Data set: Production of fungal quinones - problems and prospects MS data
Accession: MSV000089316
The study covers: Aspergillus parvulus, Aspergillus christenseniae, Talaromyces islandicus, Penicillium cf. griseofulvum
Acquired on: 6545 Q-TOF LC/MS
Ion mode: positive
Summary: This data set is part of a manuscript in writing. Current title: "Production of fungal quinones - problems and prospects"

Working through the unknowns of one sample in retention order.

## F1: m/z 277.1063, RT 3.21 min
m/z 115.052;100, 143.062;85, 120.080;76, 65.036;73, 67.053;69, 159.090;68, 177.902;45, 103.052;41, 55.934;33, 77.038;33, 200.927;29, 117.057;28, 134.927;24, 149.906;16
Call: Neutral losses: C6H10O5 to 115.052. Low-mass fragments fit 120.080 C8H10N+, 77.038 C6H5+. No confident formula. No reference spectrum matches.

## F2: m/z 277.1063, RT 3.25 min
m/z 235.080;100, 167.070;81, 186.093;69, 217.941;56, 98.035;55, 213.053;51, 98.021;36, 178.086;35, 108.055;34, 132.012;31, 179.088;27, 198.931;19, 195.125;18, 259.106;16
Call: Tentative composition C15H17O5+. A better scan would help confirm this. Some main peaks are unassigned, so the spectrum may be mixed.

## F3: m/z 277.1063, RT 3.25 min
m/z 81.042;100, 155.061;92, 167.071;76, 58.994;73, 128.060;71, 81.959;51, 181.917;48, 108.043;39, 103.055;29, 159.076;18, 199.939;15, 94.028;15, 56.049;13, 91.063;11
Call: Tentative composition C15H17O5+. A better scan would help confirm this. Some main peaks are unassigned, so the spectrum may be mixed.

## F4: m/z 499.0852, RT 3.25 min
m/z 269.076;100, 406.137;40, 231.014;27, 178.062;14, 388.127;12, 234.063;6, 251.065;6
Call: Tentative composition C20H23N2O9S2+. (p = 0.66).
Fragment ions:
178.062: C10H10O3+•
388.127: C19H20N2O7+•
406.137: C19H22N2O8+•
Ranked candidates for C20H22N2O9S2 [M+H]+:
45% Pretrichodermamide A, COc1ccc(C2SSC34CC5(O)C(O)C=CC(O)C5ON3C(=O)C2NC4=O)c(O)c1OC
55% not listed

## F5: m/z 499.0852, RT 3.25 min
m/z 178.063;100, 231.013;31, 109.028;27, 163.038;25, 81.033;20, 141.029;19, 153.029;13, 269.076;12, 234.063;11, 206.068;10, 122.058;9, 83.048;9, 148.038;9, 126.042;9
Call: Low-mass fragments fit 141.029 C5H5N2O3+. Tentative formulas, best first: C19H19N2O14+ (96% of fragment height). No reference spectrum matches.

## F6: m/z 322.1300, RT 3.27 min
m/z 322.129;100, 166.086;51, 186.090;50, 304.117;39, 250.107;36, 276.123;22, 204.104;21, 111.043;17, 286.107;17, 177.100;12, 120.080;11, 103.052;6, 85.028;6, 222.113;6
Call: C16H20NO6+; most likely C16H19NO6 as [M+H]+. No structure assigned. Likely class: Carboxylic acids and derivatives. (p = 0.89).
Fragment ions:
85.028: C4H5O2+
111.043: C6H7O2+
120.080: C8H10N+
166.086: C9H12NO2+
186.090: C12H12NO+
222.113: C12H16NO3+
250.107: C13H16NO4+ loss of C3H4O2
276.123: C15H18NO4+ loss of CH2O2
286.107: C16H16NO4+ loss of 2 H2O
304.117: C16H18NO5+ loss of H2O
322.129: C16H20NO6+ (precursor)

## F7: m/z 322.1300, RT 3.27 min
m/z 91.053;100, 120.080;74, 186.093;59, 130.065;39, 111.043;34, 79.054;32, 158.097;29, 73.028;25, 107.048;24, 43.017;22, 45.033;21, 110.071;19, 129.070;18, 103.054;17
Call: C16H20NO6+; most likely C16H19NO6 as [M+H]+. No structure assigned. (p = 0.88).
Fragment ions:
43.017: C2H3O+
45.033: C2H5O+
73.028: C3H5O2+
79.054: C6H7+
91.053: C7H7+
103.054: C8H7+
107.048: C7H7O+
111.043: C6H7O2+
120.080: C8H10N+
129.070: C10H9+
130.065: C9H8N+
158.097: C11H12N+

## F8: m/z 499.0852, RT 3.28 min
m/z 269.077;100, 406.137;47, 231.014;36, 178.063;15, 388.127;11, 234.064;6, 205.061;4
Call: Tentative composition C20H23N2O9S2+. (p = 0.66).
Fragment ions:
178.063: C10H10O3+•
205.061: C10H9N2O3+
388.127: C19H20N2O7+•
406.137: C19H22N2O8+•
Ranked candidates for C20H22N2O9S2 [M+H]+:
45% Pretrichodermamide A, COc1ccc(C2SSC34CC5(O)C(O)C=CC(O)C5ON3C(=O)C2NC4=O)c(O)c1OC
55% not listed

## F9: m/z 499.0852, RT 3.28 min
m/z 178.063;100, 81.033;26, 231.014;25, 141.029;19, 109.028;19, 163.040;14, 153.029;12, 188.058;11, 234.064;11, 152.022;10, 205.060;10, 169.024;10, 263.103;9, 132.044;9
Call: Tentative formulas, best first: C19H19N2O14+ (100% of fragment height). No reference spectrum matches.

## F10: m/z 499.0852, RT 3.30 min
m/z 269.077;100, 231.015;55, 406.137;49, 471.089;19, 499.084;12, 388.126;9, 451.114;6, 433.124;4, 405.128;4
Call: Tentative composition C20H23N2O9S2+. (p = 0.66).
Fragment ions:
405.128: C19H21N2O8+ loss of CH2OS2
406.137: C19H22N2O8+•
433.124: C20H21N2O9+ loss of H2S2
451.114: C20H23N2O8S+ loss of OS
471.089: C19H23N2O8S2+ loss of CO
499.084: C20H23N2O9S2+ (precursor)
Ranked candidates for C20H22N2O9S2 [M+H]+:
45% Pretrichodermamide A, COc1ccc(C2SSC34CC5(O)C(O)C=CC(O)C5ON3C(=O)C2NC4=O)c(O)c1OC
55% not listed

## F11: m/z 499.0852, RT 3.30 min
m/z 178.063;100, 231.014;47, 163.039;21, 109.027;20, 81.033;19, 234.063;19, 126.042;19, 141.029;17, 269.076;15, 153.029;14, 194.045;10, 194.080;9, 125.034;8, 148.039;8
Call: Low-mass fragments fit 153.029 C6H5N2O3+, 141.029 C5H5N2O3+. Tentative formulas, best first: C19H19N2O14+ (97% of fragment height). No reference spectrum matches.

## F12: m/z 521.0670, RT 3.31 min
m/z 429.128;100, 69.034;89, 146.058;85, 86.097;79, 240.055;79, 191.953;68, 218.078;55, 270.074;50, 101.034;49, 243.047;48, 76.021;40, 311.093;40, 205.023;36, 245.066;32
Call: Low-mass fragments fit 101.034 C3H5N2O2+, 86.097 C5H12N+, 69.034 C4H5O+. No confident formula. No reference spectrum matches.

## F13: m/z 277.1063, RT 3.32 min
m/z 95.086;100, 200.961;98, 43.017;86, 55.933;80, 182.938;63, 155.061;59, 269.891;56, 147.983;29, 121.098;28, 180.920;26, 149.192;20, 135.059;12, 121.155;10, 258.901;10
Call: Low-mass fragments fit 95.086 C7H11+, 43.017 C2H3O+. No confident formula. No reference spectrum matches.

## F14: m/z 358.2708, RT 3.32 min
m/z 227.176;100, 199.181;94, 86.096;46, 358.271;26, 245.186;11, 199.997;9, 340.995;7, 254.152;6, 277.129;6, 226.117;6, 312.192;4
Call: C18H36N3O4+; most likely C18H35N3O4 as [M+H]+. No structure assigned. (p = 0.96).
Fragment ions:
86.096: C5H12N+
199.181: C11H23N2O+
227.176: C12H23N2O2+
245.186: C12H25N2O3+
358.271: C18H36N3O4+ (precursor)
Ranked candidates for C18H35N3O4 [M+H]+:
14% Leu-leu-leu, CC(C)CC(N)C(=O)NC(CC(C)C)C(=O)NC(CC(C)C)C(=O)O
4% Ile-Ile-Ile, CCC(C)C(N)C(=O)NC(C(=O)NC(C(=O)O)C(C)CC)C(C)CC
3% Ile-Leu-Leu, CCC(C)C(N)C(=O)NC(CC(C)C)C(=O)NC(CC(C)C)C(=O)O
3% Leu-Ile-Leu, CCC(C)C(NC(=O)C(N)CC(C)C)C(=O)NC(CC(C)C)C(=O)O
76% not listed

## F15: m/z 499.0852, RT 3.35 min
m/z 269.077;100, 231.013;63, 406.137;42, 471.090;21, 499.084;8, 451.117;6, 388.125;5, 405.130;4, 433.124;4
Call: Tentative composition C20H23N2O9S2+. (p = 0.66).
Fragment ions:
405.130: C19H21N2O8+ loss of CH2OS2
406.137: C19H22N2O8+•
433.124: C20H21N2O9+ loss of H2S2
451.117: C20H23N2O8S+ loss of OS
471.090: C19H23N2O8S2+ loss of CO
499.084: C20H23N2O9S2+ (precursor)
Ranked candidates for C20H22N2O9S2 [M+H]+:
45% Pretrichodermamide A, COc1ccc(C2SSC34CC5(O)C(O)C=CC(O)C5ON3C(=O)C2NC4=O)c(O)c1OC
55% not listed

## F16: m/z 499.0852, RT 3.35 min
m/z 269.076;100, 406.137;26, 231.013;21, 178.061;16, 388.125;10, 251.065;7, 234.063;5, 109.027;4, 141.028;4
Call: Tentative composition C20H23N2O9S2+. (p = 0.66).
Fragment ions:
141.028: C5H5N2O3+
178.061: C10H10O3+•
406.137: C19H22N2O8+•
Ranked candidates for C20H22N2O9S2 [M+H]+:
45% Pretrichodermamide A, COc1ccc(C2SSC34CC5(O)C(O)C=CC(O)C5ON3C(=O)C2NC4=O)c(O)c1OC
55% not listed

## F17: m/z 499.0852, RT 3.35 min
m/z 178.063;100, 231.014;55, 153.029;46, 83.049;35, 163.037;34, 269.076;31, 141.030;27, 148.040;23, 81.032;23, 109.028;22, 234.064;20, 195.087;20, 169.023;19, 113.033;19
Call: Low-mass fragments fit 169.023 C6H5N2O4+, 153.029 C6H5N2O3+. No confident formula. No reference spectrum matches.

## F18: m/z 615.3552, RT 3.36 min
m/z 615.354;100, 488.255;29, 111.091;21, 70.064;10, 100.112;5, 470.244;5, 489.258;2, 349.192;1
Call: Low-mass fragments fit 111.091 C6H11N2+, 100.112 C6H14N+, 70.064 C4H8N+. No confident formula. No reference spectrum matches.

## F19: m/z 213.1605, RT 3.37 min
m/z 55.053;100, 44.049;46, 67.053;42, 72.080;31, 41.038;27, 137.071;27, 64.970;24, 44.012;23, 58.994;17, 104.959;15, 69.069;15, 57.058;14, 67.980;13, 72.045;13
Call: C11H21N2O2+; most likely C11H20N2O2 as [M+H]+. No structure assigned. (p = 0.78).
Fragment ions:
41.038: C3H5+
44.012: CH2NO+
44.049: C2H6N+
55.053: C4H7+
67.053: C5H7+
69.069: C5H9+
72.045: C3H6NO+
72.080: C4H10N+

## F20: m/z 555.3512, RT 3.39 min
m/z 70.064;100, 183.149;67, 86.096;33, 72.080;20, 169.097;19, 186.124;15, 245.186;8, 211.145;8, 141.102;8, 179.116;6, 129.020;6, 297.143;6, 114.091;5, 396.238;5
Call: Low-mass fragments fit 86.096 C5H12N+, 72.080 C4H10N+, 70.064 C4H8N+. No confident formula. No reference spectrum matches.

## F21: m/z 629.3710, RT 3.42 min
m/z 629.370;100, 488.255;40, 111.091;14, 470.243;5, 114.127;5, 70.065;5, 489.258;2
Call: Low-mass fragments fit 114.127 C7H16N+, 111.091 C6H11N2+, 70.065 C4H8N+. No confident formula. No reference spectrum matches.

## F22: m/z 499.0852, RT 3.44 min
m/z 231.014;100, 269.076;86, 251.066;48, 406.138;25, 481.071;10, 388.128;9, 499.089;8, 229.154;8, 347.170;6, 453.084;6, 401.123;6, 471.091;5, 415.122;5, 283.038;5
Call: Tentative composition C20H23N2O9S2+. (p = 0.66).
Fragment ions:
406.138: C19H22N2O8+•
471.091: C19H23N2O8S2+ loss of CO
481.071: C20H21N2O8S2+ loss of H2O
Ranked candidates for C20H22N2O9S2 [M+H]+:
45% Pretrichodermamide A, COc1ccc(C2SSC34CC5(O)C(O)C=CC(O)C5ON3C(=O)C2NC4=O)c(O)c1OC
55% not listed

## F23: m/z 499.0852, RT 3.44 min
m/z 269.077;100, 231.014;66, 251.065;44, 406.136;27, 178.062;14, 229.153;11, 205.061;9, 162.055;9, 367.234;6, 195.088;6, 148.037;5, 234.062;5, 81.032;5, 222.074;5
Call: Tentative composition C20H23N2O9S2+. (p = 0.66).
Fragment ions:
81.032: C5H5O+
162.055: C9H8NO2+
178.062: C10H10O3+•
205.061: C10H9N2O3+
222.074: C11H12NO4+
406.136: C19H22N2O8+•
Ranked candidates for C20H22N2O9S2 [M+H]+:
45% Pretrichodermamide A, COc1ccc(C2SSC34CC5(O)C(O)C=CC(O)C5ON3C(=O)C2NC4=O)c(O)c1OC
55% not listed

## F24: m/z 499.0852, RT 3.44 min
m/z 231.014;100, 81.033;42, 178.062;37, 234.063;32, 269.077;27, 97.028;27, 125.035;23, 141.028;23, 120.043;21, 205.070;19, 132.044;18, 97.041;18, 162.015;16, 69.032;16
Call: Low-mass fragments fit 141.028 C5H5N2O3+. No confident formula. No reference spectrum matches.

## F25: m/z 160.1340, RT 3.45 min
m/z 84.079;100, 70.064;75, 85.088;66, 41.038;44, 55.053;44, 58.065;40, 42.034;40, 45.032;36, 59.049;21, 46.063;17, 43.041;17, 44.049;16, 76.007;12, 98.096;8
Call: Ion formula C8H18NO2+; adduct and structure open. (p = 0.99).
Fragment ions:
41.038: C3H5+
42.034: C2H4N+
44.049: C2H6N+
55.053: C4H7+
58.065: C3H8N+
59.049: C3H7O+
70.064: C4H8N+ loss of C4H10O2
98.096: C6H12N+ loss of C2H6O2

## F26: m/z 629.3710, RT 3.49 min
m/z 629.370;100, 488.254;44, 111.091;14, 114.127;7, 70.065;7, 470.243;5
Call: Low-mass fragments fit 114.127 C7H16N+, 111.091 C6H11N2+, 70.065 C4H8N+. No confident formula. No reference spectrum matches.

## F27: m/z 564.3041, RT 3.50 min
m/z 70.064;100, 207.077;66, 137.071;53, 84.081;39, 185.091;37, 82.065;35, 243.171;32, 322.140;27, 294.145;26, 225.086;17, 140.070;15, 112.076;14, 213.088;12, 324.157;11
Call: Tentatively CCC(C)C1NC(=O)C2CCCCN2C(=O)C2CCCN2C(=O)CC(C(=O)O)NC(=O)C2CC(CCN2)OC1=O or a related isomer (C27H41N5O8, [M+H]+). (p = 0.51).
Fragment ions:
70.064: C4H8N+
82.065: C5H8N+
84.081: C5H10N+
112.076: C6H10NO+
137.071: C7H9N2O+
140.070: C7H10NO2+
185.091: C8H13N2O3+
207.077: C10H11N2O3+
213.088: C9H13N2O4+
225.086: C10H13N2O4+
243.171: C12H23N2O3+
294.145: C14H20N3O4+
322.140: C15H20N3O5+
Ranked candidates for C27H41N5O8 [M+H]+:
23% CCC(C)C1NC(=O)C2CCCCN2C(=O)C2CCCN2C(=O)CC(C(=O)O)NC(=O)C2CC(CCN2)OC1=O
77% not listed

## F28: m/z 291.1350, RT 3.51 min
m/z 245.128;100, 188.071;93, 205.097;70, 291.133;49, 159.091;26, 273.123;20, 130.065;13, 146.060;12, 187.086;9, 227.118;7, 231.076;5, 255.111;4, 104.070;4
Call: C15H19N2O4+; most likely C15H18N2O4 as [M+H]+. No structure assigned. (p = 0.99).
Fragment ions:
104.070: C4H10NO2+
130.065: C9H8N+
146.060: C9H8NO+
159.091: C10H11N2+
187.086: C11H11N2O+
188.071: C11H10NO2+
205.097: C11H13N2O2+ loss of C4H6O2
227.118: C14H15N2O+ loss of CH2O2 + H2O
231.076: C12H11N2O3+ loss of C3H8O
245.128: C14H17N2O2+ loss of CH2O2
255.111: C15H15N2O2+ loss of 2 H2O
273.123: C15H17N2O3+ loss of H2O
291.133: C15H19N2O4+ (precursor)
Ranked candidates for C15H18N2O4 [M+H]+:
8% 3-hydroxybutyroyl tryptophan, CC(O)CC(=O)NC(Cc1c[nH]c2ccccc12)C(=O)O (in silico)
5% 2-(2-hydroxybutanoylamino)-3-(1H-indol-3-yl)propanoic acid, CCC(O)C(=O)NC(Cc1c[nH]c2ccccc12)C(=O)O (in silico)
3% CCC(O)CC(=O)NC(Cc1c[nH]c2c1=CC=C=2)C(=O)O (in silico)
84% not listed

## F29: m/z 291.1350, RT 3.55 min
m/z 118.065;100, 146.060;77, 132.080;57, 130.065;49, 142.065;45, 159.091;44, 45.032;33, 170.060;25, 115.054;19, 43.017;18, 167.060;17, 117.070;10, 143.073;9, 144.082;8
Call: C15H19N2O4+; most likely C15H18N2O4 as [M+H]+. No structure assigned. (p = 1.00).
Fragment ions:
43.017: C2H3O+
45.032: C2H5O+
115.054: C9H7+
117.070: C9H9+
118.065: C8H8N+
130.065: C9H8N+
132.080: C9H10N+
142.065: C10H8N+
144.082: C10H10N+
146.060: C9H8NO+
159.091: C10H11N2+
170.060: C11H8NO+
Ranked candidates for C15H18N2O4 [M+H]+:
7% 3-hydroxybutyroyl tryptophan, CC(O)CC(=O)NC(Cc1c[nH]c2ccccc12)C(=O)O (in silico)
4% CC(C)OC(=O)NC(Cc1c[nH]c2ccccc12)C(=O)O
89% not listed
